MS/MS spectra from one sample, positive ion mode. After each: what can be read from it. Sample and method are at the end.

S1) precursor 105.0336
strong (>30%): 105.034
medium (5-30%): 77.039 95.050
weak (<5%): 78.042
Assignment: Ion C7H5O+, likely [M+H]+ of C7H4O; structure open. This scan alone may not settle the call. Estimated probability 0.73. RT 357 s.
Peaks: m/z 105.034 C7H5O+ precursor; m/z 77.039 C6H5+ loss of CO

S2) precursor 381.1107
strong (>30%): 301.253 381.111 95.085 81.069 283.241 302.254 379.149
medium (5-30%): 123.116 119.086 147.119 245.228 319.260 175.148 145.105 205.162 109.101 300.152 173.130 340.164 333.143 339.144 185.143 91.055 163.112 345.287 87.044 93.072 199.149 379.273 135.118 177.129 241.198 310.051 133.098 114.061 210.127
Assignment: By mass alone: 163.112 C11H15O+, 123.116 C9H15+, 119.086 C9H11+, 109.101 C8H13+, 95.085 C7H11+, 87.044 C4H7O2+, 81.069 C6H9+. RT 359 s.

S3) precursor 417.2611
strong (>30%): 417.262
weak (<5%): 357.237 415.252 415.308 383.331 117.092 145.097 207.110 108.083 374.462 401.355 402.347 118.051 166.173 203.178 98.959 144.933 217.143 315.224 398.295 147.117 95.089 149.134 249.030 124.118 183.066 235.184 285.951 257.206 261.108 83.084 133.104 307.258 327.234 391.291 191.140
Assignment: Best ion formula, uncertain: C23H38NaO5+. This scan alone may not settle the call. RT 362 s.

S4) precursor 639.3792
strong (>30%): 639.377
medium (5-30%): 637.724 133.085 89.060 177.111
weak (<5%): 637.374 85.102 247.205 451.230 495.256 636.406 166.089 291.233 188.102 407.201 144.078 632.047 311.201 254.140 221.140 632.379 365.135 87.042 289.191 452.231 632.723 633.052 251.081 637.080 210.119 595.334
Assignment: By mass alone: 89.060 C4H9O2+, 85.102 C6H13+. RT 363 s.

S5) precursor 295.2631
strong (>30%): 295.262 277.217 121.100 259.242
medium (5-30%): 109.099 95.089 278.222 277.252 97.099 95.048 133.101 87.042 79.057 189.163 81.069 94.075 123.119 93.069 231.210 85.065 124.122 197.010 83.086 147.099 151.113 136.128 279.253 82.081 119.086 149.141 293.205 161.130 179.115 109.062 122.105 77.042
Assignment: Composition C19H35O2+; not identified further. RT 363 s.

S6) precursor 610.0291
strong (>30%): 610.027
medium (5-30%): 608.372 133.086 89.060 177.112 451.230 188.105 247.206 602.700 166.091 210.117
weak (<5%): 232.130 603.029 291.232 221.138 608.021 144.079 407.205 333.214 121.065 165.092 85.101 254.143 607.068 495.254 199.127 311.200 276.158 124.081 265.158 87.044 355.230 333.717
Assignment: By mass alone: 165.092 C10H13O2+, 89.060 C4H9O2+, 87.044 C4H7O2+, 85.101 C6H13+. RT 364 s.

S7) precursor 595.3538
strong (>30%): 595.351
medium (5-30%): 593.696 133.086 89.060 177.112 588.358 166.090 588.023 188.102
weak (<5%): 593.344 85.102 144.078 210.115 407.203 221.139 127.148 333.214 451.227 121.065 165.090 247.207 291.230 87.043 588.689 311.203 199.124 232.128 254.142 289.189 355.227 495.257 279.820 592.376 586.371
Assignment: By mass alone: 127.148 C9H19+, 121.065 C8H9O+, 89.060 C4H9O2+, 87.043 C4H7O2+, 85.102 C6H13+. RT 364 s.

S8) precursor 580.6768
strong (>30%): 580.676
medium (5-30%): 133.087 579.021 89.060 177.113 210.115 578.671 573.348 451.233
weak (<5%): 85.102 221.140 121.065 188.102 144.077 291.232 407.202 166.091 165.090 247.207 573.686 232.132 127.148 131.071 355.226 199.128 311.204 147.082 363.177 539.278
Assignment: By mass alone: 133.087 C6H13O3+, 127.148 C9H19+, 121.065 C8H9O+, 89.060 C4H9O2+. RT 364 s.

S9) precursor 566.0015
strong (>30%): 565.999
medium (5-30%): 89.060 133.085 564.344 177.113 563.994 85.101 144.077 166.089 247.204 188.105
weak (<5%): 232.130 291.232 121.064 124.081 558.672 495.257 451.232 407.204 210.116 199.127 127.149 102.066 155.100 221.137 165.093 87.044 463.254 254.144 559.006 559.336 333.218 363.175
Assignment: By mass alone: 89.060 C4H9O2+, 87.044 C4H7O2+, 85.101 C6H13+. RT 364 s.

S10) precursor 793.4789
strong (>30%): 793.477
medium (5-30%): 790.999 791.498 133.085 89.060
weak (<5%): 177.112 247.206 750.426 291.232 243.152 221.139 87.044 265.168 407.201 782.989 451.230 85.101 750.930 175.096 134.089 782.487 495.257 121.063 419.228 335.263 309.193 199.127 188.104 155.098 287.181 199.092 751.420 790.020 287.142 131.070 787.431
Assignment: By mass alone: 89.060 C4H9O2+, 87.044 C4H7O2+, 85.101 C6H13+. RT 365 s.

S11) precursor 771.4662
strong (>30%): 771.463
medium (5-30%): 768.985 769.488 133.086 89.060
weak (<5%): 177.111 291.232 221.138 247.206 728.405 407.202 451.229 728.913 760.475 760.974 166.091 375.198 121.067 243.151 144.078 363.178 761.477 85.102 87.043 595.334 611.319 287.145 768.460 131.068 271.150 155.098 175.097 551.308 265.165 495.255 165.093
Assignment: By mass alone: 133.086 C6H13O3+, 89.060 C4H9O2+. RT 366 s.

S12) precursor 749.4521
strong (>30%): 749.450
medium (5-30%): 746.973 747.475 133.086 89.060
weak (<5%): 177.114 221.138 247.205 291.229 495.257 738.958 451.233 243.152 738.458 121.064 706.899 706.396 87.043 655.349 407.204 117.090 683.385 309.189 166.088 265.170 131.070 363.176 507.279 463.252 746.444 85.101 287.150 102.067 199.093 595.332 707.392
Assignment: By mass alone: 89.060 C4H9O2+, 87.043 C4H7O2+. RT 366 s.

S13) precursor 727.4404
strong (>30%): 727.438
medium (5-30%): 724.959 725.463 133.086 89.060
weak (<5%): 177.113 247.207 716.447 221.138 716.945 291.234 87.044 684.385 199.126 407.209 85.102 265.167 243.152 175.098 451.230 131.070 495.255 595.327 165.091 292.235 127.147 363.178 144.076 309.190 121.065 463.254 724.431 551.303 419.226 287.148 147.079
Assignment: By mass alone: 133.086 C6H13O3+, 89.060 C4H9O2+, 87.044 C4H7O2+. RT 367 s.

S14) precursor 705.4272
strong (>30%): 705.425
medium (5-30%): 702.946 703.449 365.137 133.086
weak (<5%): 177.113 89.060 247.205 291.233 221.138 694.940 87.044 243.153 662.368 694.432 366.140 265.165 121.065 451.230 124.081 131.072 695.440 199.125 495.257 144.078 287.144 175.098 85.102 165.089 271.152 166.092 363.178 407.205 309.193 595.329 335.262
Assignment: By mass alone: 133.086 C6H13O3+, 121.065 C8H9O+, 89.060 C4H9O2+, 87.044 C4H7O2+. RT 367 s.

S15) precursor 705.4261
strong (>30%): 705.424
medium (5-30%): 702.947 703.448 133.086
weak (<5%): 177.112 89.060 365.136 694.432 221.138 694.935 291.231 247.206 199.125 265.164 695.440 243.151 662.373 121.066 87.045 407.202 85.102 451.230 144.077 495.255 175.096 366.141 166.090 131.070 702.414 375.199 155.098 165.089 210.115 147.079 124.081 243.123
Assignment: By mass alone: 133.086 C6H13O3+, 89.060 C4H9O2+. RT 368 s.

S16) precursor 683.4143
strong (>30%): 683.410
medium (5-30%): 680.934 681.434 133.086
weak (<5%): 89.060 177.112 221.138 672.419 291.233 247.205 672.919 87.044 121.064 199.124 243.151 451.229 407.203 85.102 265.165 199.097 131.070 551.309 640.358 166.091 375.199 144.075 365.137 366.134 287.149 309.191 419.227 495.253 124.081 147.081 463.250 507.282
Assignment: By mass alone: 89.060 C4H9O2+, 87.044 C4H7O2+, 85.102 C6H13+. RT 368 s.

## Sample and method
Sample origin: Homo sapiens
Acquired on: maXis
Study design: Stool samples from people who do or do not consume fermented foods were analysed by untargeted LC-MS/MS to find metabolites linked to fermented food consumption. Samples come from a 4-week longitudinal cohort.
Material: feces
Data set: Danone fermentation study
Keywords: fecal, fermentation, fermented foods
